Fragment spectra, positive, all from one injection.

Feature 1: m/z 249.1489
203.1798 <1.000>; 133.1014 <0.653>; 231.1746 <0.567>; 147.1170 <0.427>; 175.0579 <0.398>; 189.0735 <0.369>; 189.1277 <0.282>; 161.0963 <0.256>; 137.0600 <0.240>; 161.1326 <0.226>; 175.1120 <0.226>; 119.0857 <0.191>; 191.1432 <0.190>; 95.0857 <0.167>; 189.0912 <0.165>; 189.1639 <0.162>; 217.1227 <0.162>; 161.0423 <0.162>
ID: Ion formula C15H21O3+; adduct and structure open. Estimated probability 1.00. Elutes at 9.3 min.
Peaks: 95.0857 C7H11+ | 119.0857 C9H11+ | 133.1014 C10H13+ | 137.0600 C8H9O2+ | 147.1170 C11H15+ | 161.0963 C11H13O+ (C4H8O2 lost) | 161.1326 C12H17+ (C3H4O3 lost) | 175.1120 C12H15O+ (C3H6O2 lost) | 189.0912 C12H13O2+ (C3H8O lost) | 189.1277 C13H17O+ (C2H4O2 lost) | 191.1432 C13H19O+ (C2H2O2 lost) | 217.1227 C14H17O2+ (CH4O lost)

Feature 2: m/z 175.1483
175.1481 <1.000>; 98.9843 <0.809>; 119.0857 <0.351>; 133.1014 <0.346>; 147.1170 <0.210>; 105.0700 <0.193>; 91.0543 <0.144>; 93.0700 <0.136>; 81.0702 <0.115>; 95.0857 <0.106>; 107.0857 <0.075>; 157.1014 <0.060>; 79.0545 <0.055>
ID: Ion formula C13H19+; adduct and structure open. Estimated probability 0.98. Elutes at 9.4 min.
Peaks: 79.0545 C6H7+ (C7H12 lost) | 81.0702 C6H9+ (C7H10 lost) | 91.0543 C7H7+ (C6H12 lost) | 93.0700 C7H9+ (C6H10 lost) | 95.0857 C7H11+ (C6H8 lost) | 105.0700 C8H9+ (C5H10 lost) | 107.0857 C8H11+ (C5H8 lost) | 119.0857 C9H11+ (C4H8 lost) | 133.1014 C10H13+ (C3H6 lost) | 147.1170 C11H15+ (C2H4 lost) | 175.1481 C13H19+ (precursor)
Possible structures for C13H20O [M+H-H2O]+ (probability): 0.10 Ionone, CC(=O)C=CC1C(C)=CCCC1(C)C | 0.06 2,4,7-Tridecatrienal, CCCCCC=CCC=CC=CC=O | 0.04 CCC=CC=CC=CC=CC(O)CC (in silico) | 0.04 6-prop-1-en-2-yl-2,3,4,4a,5,6,7,8-octahydronaphthalen-2-ol, C=C(C)C1CCC2=CC(O)CCC2C1 | 0.03 C=CC=CCC(O)C=CC=CCCC (in silico) | 0.73 other

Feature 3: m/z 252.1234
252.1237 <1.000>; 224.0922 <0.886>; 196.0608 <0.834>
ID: Likely CCOC(=O)c1cc(C(=O)OCC)c(C)nc1C (C13H17NO4, [M+H]+). Class: Pyridines and derivatives. Estimated probability 0.73. Elutes at 9.1 min.
Peaks: 196.0608 C9H10NO4+ (C4H8 lost) | 224.0922 C11H14NO4+ (C2H4 lost) | 252.1237 C13H18NO4+ (precursor)
Possible structures for C13H17NO4 [M+H]+ (probability): 0.73 CCOC(=O)c1cc(C(=O)OCC)c(C)nc1C | 0.08 diethyl 2-ethylpyridine-3,5-dicarboxylate, CCOC(=O)c1cnc(CC)c(C(=O)OCC)c1 | 0.19 other

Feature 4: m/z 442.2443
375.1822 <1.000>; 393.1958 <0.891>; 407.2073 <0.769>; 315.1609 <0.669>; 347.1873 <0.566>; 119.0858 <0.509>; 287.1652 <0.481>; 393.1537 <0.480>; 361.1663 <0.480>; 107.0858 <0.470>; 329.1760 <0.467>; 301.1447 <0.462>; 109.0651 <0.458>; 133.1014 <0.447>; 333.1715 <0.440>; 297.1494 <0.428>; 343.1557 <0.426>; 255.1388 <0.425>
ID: Likely formula C22H32O8 ([M+NH4]+, ion C22H36NO8+). Estimated probability 0.97. Elutes at 9.1 min.
Peaks: 107.0858 C8H11+ | 109.0651 C7H9O+ | 119.0858 C9H11+ | 133.1014 C10H13+ | 297.1494 C19H21O3+ | 329.1760 C20H25O4+ | 361.1663 C20H25O6+ (C2H11NO2 lost) | 407.2073 C22H31O7+ (H2O + NH3 lost)

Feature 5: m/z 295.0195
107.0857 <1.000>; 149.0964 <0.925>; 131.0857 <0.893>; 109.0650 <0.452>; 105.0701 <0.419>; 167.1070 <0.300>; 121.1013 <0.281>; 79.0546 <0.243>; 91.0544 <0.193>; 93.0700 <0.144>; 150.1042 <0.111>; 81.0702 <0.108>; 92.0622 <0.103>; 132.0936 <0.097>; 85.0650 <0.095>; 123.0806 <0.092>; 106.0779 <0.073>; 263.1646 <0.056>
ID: Fragments with one fitting formula: 109.0650 C7H9O+, 93.0700 C7H9+, 91.0544 C7H7+, 85.0650 C5H9O+, 81.0702 C6H9+, 79.0546 C6H7+. Formula: undetermined. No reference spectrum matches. Elutes at 9.2 min.

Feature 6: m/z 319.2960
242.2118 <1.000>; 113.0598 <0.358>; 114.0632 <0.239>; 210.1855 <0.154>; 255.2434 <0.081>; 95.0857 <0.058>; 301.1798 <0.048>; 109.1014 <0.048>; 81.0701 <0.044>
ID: Best ion formula, uncertain: C17H39N2O3+. This ion alone may not settle the call. Estimated probability 0.72. Elutes at 9.4 min.
Peaks: 81.0701 C6H9+ | 95.0857 C7H11+ | 109.1014 C8H13+ | 113.0598 C6H9O2+ | 242.2118 C14H28NO2+ (C3H11NO lost) | 255.2434 C15H31N2O+ (C2H8O2 lost)

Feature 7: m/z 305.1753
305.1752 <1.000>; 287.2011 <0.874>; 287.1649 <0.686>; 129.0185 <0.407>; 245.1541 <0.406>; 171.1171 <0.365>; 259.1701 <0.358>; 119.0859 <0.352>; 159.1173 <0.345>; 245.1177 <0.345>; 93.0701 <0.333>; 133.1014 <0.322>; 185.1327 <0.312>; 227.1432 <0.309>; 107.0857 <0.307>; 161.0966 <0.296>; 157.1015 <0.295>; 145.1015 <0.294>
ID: Ion formula C18H25O4+; adduct and structure open. Estimated probability 1.00. Elutes at 9.1 min.
Peaks: 93.0701 C7H9+ | 107.0857 C8H11+ | 119.0859 C9H11+ | 129.0185 C5H5O4+ | 133.1014 C10H13+ | 145.1015 C11H13+ | 157.1015 C12H13+ | 159.1173 C12H15+ | 161.0966 C11H13O+ | 171.1171 C13H15+ | 185.1327 C14H17+ | 227.1432 C16H19O+ (C2H6O3 lost) | 245.1177 C15H17O3+ (C3H8O lost) | 245.1541 C16H21O2+ (C2H4O2 lost) | 259.1701 C17H23O2+ (CH2O2 lost) | 287.1649 C18H23O3+ (H2O lost) | 305.1752 C18H25O4+ (precursor)

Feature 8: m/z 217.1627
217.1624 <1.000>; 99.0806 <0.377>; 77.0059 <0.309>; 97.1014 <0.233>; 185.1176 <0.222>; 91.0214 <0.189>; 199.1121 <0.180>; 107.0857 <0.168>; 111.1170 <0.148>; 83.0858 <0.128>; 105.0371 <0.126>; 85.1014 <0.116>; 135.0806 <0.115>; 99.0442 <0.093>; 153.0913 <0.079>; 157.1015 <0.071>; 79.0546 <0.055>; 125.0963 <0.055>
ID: Likely formula C12H24OS ([M+H]+, ion C12H25OS+). This scan alone may not settle the call. Estimated probability 0.85. Elutes at 8.9 min.
Peaks: 77.0059 C2H5OS+ | 79.0546 C6H7+ | 83.0858 C6H11+ | 85.1014 C6H13+ | 91.0214 C3H7OS+ | 97.1014 C7H13+ | 99.0806 C6H11O+ | 105.0371 C4H9OS+ | 107.0857 C8H11+ | 111.1170 C8H15+ | 125.0963 C8H13O+ (C4H12S lost) | 217.1624 C12H25OS+ (precursor)

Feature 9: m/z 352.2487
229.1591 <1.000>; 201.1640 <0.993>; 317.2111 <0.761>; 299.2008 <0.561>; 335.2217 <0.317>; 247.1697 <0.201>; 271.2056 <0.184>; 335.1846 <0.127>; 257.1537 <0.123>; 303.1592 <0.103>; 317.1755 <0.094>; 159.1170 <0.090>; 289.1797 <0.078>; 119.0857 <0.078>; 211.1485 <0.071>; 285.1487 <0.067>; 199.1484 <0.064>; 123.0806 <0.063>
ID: Likely formula C20H30O4 ([M+NH4]+, ion C20H34NO4+). Estimated probability 0.99. Elutes at 9.0 min.
Peaks: 119.0857 C9H11+ | 123.0806 C8H11O+ | 159.1170 C12H15+ | 201.1640 C15H21+ | 247.1697 C16H23O2+ | 257.1537 C17H21O2+ (C3H13NO2 lost) | 271.2056 C19H27O+ (CH7NO3 lost) | 289.1797 C18H25O3+ (C2H9NO lost) | 299.2008 C20H27O2+ (2 H2O + NH3 lost) | 317.2111 C20H29O3+ (H2O + NH3 lost) | 335.2217 C20H31O4+ (NH3 lost)

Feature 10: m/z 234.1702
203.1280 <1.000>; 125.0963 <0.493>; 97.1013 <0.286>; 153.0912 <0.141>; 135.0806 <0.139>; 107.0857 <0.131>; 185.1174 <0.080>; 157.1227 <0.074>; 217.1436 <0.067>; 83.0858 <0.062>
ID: [M+NH4]+ of C11H20O4; best candidate, uncertain: Dimethyl azelate, COC(=O)CCCCCCCC(=O)OC. Estimated probability 0.52. Elutes at 9.4 min.
Peaks: 83.0858 C6H11+ | 97.1013 C7H13+ | 107.0857 C8H11+ | 125.0963 C8H13O+ | 135.0806 C9H11O+ (C2H13NO3 lost) | 153.0912 C9H13O2+ (C2H11NO2 lost) | 157.1227 C9H17O2+ (C2H7NO2 lost) | 185.1174 C10H17O3+ (CH7NO lost) | 203.1280 C10H19O4+ (CH5N lost) | 217.1436 C11H21O4+ (NH3 lost)
Possible structures for C11H20O4 [M+NH4]+ (probability): 0.52 Dimethyl azelate, COC(=O)CCCCCCCC(=O)OC | 0.06 10-Methoxy-10-oxodecanoic acid, COC(=O)CCCCCCCCC(=O)O | 0.42 other

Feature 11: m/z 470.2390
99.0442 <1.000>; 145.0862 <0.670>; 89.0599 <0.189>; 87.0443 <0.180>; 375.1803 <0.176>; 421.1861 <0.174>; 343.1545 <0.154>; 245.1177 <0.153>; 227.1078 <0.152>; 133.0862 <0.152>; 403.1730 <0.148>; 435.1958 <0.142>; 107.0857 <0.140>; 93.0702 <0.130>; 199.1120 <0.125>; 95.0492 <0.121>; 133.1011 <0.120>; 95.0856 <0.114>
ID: Likely formula C23H32O9 ([M+NH4]+, ion C23H36NO9+). Estimated probability 0.89. Elutes at 8.7 min.
Peaks: 87.0443 C4H7O2+ | 89.0599 C4H9O2+ | 93.0702 C7H9+ | 95.0492 C6H7O+ | 95.0856 C7H11+ | 99.0442 C5H7O2+ | 107.0857 C8H11+ | 133.0862 C6H13O3+ | 133.1011 C10H13+ | 145.0862 C7H13O3+ | 199.1120 C14H15O+ | 227.1078 C15H15O2+ | 245.1177 C15H17O3+ | 343.1545 C20H23O5+ | 375.1803 C21H27O6+ (C2H9NO3 lost) | 421.1861 C22H29O8+ (CH7NO lost)

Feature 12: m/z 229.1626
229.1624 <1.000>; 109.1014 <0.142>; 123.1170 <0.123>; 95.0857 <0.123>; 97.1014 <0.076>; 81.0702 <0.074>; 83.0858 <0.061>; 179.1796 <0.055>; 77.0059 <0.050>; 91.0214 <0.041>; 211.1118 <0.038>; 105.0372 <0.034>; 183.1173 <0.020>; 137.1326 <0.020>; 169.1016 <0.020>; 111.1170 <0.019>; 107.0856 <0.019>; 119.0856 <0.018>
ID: Likely formula C13H24OS ([M+H]+, ion C13H25OS+). Estimated probability 0.89. Elutes at 9.3 min.
Peaks: 77.0059 C2H5OS+ | 81.0702 C6H9+ | 83.0858 C6H11+ | 91.0214 C3H7OS+ | 95.0857 C7H11+ | 97.1014 C7H13+ | 105.0372 C4H9OS+ | 107.0856 C8H11+ | 109.1014 C8H13+ | 111.1170 C8H15+ | 119.0856 C9H11+ | 123.1170 C9H15+ | 137.1326 C10H17+ (C3H8OS lost) | 179.1796 C13H23+ (H2OS lost) | 229.1624 C13H25OS+ (precursor)

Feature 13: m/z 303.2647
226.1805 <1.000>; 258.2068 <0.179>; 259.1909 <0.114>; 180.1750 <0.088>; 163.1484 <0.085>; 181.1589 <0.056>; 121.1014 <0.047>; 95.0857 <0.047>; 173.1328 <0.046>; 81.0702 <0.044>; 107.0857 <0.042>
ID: Best ion formula, uncertain: C16H35N2O3+. Estimated probability 0.60. Elutes at 9.2 min.
Peaks: 81.0702 C6H9+ | 95.0857 C7H11+ | 107.0857 C8H11+ | 121.1014 C9H13+ | 163.1484 C12H19+ | 226.1805 C13H24NO2+ (C3H11NO lost) | 258.2068 C14H28NO3+ (C2H7N lost)

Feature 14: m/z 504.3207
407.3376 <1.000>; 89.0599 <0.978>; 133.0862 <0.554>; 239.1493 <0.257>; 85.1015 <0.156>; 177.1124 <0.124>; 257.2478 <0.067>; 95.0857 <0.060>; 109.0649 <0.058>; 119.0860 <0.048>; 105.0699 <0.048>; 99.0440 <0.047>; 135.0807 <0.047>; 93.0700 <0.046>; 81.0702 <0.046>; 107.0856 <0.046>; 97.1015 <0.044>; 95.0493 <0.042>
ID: [M+NH4]+ of C22H46O9S; probably C12-alkyl-5-ethoxy-sulfate, CCCCCCCCCCCCOCCOCCOCCOCCOCCOS(=O)(=O)O or a near isomer. Class: Organic sulfuric acids and derivatives. Estimated probability 0.72. Elutes at 9.2 min.
Peaks: 81.0702 C6H9+ | 85.1015 C6H13+ | 89.0599 C4H9O2+ | 93.0700 C7H9+ | 95.0493 C6H7O+ | 95.0857 C7H11+ | 97.1015 C7H13+ | 99.0440 C5H7O2+ | 105.0699 C8H9+ | 107.0856 C8H11+ | 109.0649 C7H9O+ | 119.0860 C9H11+ | 133.0862 C6H13O3+ | 135.0807 C9H11O+ | 177.1124 C8H17O4+ | 239.1493 C10H23O6+ | 257.2478 C16H33O2+ | 407.3376 C22H47O6+ (H3NO3S lost)
Possible structures for C22H46O9S [M+NH4]+ (probability): 0.72 C12-alkyl-5-ethoxy-sulfate, CCCCCCCCCCCCOCCOCCOCCOCCOCCOS(=O)(=O)O | 0.28 other

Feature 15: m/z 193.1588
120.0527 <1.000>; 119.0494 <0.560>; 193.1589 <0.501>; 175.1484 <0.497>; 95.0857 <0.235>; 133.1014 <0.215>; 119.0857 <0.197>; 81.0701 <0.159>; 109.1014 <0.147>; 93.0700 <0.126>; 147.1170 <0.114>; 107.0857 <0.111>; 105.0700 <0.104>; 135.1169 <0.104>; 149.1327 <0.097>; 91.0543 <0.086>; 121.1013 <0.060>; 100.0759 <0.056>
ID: Ion formula C13H21O+; adduct and structure open. Possibly formed in the source. Estimated probability 1.00. Elutes at 9.4 min.
Peaks: 81.0701 C6H9+ | 91.0543 C7H7+ | 93.0700 C7H9+ | 95.0857 C7H11+ (C6H10O lost) | 105.0700 C8H9+ (C5H12O lost) | 107.0857 C8H11+ (C5H10O lost) | 109.1014 C8H13+ (C5H8O lost) | 119.0857 C9H11+ (C4H10O lost) | 121.1013 C9H13+ (C4H8O lost) | 133.1014 C10H13+ (C3H8O lost) | 135.1169 C10H15+ (C3H6O lost) | 147.1170 C11H15+ (C2H6O lost) | 149.1327 C11H17+ (C2H4O lost) | 175.1484 C13H19+ (H2O lost) | 193.1589 C13H21O+ (precursor)

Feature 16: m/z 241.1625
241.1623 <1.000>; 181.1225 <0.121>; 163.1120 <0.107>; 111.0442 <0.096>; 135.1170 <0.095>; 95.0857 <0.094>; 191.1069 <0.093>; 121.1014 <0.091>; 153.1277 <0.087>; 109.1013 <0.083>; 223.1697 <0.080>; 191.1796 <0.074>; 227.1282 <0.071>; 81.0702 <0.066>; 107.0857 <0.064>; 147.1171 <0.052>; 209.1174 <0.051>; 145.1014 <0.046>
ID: Likely formula C14H24OS ([M+H]+, ion C14H25OS+). This scan alone may not settle the call. Estimated probability 0.81. Elutes at 9.2 min.
Peaks: 81.0702 C6H9+ | 95.0857 C7H11+ | 107.0857 C8H11+ | 109.1013 C8H13+ | 121.1014 C9H13+ | 135.1170 C10H15+ | 145.1014 C11H13+ (C3H12OS lost) | 147.1171 C11H15+ (C3H10OS lost) | 153.1277 C10H17O+ (C4H8S lost) | 163.1120 C11H15O+ (C3H10S lost) | 191.1796 C14H23+ (H2OS lost) | 241.1623 C14H25OS+ (precursor)

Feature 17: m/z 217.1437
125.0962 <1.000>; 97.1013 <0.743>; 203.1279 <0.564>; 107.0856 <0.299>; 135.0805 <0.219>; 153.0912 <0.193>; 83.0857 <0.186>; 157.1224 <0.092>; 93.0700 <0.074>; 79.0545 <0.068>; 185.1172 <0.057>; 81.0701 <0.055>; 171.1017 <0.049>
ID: Likely Dimethyl azelate, COC(=O)CCCCCCCC(=O)OC (C11H20O4, [M+H]+). Class: Fatty Acyls. Estimated probability 0.71. Elutes at 9.4 min.
Peaks: 79.0545 C6H7+ | 81.0701 C6H9+ | 83.0857 C6H11+ | 93.0700 C7H9+ | 97.1013 C7H13+ | 107.0856 C8H11+ | 125.0962 C8H13O+ (C3H8O3 lost) | 135.0805 C9H11O+ (C2H10O3 lost) | 153.0912 C9H13O2+ (C2H8O2 lost) | 157.1224 C9H17O2+ (*CCCCCCCC(=O)OC) | 171.1017 C9H15O3+ (C2H6O lost) | 185.1172 C10H17O3+ (CH4O lost) | 203.1279 C10H19O4+ (CH2 lost)
Possible structures for C11H20O4 [M+H]+ (probability): 0.71 Dimethyl azelate, COC(=O)CCCCCCCC(=O)OC | 0.04 10-Methoxy-10-oxodecanoic acid, COC(=O)CCCCCCCCC(=O)O | 0.25 other

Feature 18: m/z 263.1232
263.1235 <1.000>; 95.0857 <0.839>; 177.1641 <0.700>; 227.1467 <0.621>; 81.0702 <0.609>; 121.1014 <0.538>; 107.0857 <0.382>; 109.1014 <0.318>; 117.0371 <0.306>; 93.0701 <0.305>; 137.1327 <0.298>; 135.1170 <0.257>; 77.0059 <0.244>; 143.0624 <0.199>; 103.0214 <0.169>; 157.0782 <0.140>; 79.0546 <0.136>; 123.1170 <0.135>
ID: Best ion formula, uncertain: C13H24ClOS+. Estimated probability 0.53. Elutes at 8.9 min.
Peaks: 77.0059 C2H5OS+ | 79.0546 C6H7+ | 81.0702 C6H9+ | 93.0701 C7H9+ | 95.0857 C7H11+ | 103.0214 C4H7OS+ | 107.0857 C8H11+ | 109.1014 C8H13+ | 117.0371 C5H9OS+ | 121.1014 C9H13+ | 123.1170 C9H15+ | 135.1170 C10H15+ | 137.1327 C10H17+ | 143.0624 C8H12Cl+ | 157.0782 C9H14Cl+ | 177.1641 C13H21+ (H3ClOS lost) | 227.1467 C13H23OS+ (HCl lost) | 263.1235 C13H24ClOS+ (precursor)

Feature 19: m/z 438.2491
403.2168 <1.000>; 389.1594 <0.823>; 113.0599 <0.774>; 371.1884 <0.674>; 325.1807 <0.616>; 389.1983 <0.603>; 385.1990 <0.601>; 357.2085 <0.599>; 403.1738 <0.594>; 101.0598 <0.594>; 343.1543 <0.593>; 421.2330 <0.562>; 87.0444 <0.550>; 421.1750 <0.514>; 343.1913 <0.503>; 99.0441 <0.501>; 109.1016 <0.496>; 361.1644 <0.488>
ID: Likely formula C23H32O7 ([M+NH4]+, ion C23H36NO7+). Estimated probability 0.94. Elutes at 8.9 min.
Peaks: 87.0444 C4H7O2+ | 99.0441 C5H7O2+ | 101.0598 C5H9O2+ | 109.1016 C8H13+ | 113.0599 C6H9O2+ | 325.1807 C21H25O3+ | 343.1543 C20H23O5+ (C3H13NO2 lost) | 343.1913 C21H27O4+ (C2H9NO3 lost) | 361.1644 C20H25O6+ (C3H11NO lost)

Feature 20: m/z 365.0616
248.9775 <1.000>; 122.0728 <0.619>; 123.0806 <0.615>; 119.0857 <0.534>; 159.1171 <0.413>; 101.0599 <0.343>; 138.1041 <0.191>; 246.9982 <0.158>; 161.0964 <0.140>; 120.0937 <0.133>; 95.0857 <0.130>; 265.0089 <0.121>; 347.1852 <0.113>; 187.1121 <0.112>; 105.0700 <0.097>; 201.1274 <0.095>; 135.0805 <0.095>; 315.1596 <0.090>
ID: Fragments with one fitting formula: 159.1171 C12H15+, 135.0805 C9H11O+, 123.0806 C8H11O+, 119.0857 C9H11+, 105.0700 C8H9+, 101.0599 C5H9O2+, 95.0857 C7H11+. Formula: undetermined. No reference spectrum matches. Elutes at 9.0 min.

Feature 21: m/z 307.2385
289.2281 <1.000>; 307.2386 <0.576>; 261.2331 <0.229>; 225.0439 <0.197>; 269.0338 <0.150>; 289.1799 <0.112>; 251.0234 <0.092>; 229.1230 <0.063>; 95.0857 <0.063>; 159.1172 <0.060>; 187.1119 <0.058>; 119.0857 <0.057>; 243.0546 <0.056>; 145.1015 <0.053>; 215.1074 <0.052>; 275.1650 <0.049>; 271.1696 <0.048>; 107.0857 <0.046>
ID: Likely formula C18H30N2O2 ([M+H]+, ion C18H31N2O2+). This scan alone may not settle the call. Estimated probability 0.75. Elutes at 9.1 min.
Peaks: 95.0857 C7H11+ | 107.0857 C8H11+ | 119.0857 C9H11+ | 145.1015 C11H13+ | 159.1172 C12H15+ | 261.2331 C17H29N2+ (CH2O2 lost) | 289.2281 C18H29N2O+ (H2O lost) | 307.2386 C18H31N2O2+ (precursor)

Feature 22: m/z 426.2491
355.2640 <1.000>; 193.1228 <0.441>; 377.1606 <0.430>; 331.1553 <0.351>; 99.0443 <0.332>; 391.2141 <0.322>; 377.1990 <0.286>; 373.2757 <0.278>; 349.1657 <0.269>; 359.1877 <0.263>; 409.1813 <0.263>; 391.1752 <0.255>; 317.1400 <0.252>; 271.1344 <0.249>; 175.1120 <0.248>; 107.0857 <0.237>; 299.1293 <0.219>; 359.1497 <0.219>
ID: Ion formula C22H36NO7+; adduct and structure open. This scan alone may not settle the call. Elutes at 8.9 min.

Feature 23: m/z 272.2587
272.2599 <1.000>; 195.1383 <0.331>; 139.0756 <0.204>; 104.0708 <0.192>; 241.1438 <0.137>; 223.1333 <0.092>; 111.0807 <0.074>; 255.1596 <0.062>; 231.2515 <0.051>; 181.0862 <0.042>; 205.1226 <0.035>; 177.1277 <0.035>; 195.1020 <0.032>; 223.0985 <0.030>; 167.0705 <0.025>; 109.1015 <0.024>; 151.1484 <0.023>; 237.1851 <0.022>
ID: Likely formula C16H33NO2 ([M+H]+, ion C16H34NO2+). Elutes at 9.2 min.

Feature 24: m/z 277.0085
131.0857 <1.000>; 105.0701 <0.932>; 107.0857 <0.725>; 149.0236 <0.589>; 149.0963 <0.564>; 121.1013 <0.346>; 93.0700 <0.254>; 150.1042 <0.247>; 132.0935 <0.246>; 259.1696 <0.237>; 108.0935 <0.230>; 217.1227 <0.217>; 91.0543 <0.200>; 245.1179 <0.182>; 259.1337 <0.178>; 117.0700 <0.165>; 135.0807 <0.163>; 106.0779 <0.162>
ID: Formula: undetermined. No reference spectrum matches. Elutes at 9.3 min.

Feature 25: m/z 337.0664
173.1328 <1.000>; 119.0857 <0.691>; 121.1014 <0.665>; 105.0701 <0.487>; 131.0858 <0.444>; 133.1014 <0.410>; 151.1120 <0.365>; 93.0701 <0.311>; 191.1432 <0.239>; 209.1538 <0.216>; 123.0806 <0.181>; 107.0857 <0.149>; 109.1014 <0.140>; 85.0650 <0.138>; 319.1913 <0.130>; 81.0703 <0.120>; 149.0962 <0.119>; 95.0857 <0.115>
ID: Fragments with one fitting formula: 149.0962 C10H13O+, 133.1014 C10H13+, 131.0858 C10H11+, 123.0806 C8H11O+, 121.1014 C9H13+, 119.0857 C9H11+, 109.1014 C8H13+, 107.0857 C8H11+, 105.0701 C8H9+, 95.0857 C7H11+, 93.0701 C7H9+, 85.0650 C5H9O+, 81.0703 C6H9+. Formula: undetermined. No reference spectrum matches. Elutes at 8.9 min.

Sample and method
Source given for the study: environmental samples
Mass spectrometer: Q Exactive
Study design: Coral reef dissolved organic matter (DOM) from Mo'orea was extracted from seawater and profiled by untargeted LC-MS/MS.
Setting: coral reef, Mo'orea
Method: Q Exactive LC-MS/MS, PPL extract
Material: seawater DOM (PPL extract)
Dataset: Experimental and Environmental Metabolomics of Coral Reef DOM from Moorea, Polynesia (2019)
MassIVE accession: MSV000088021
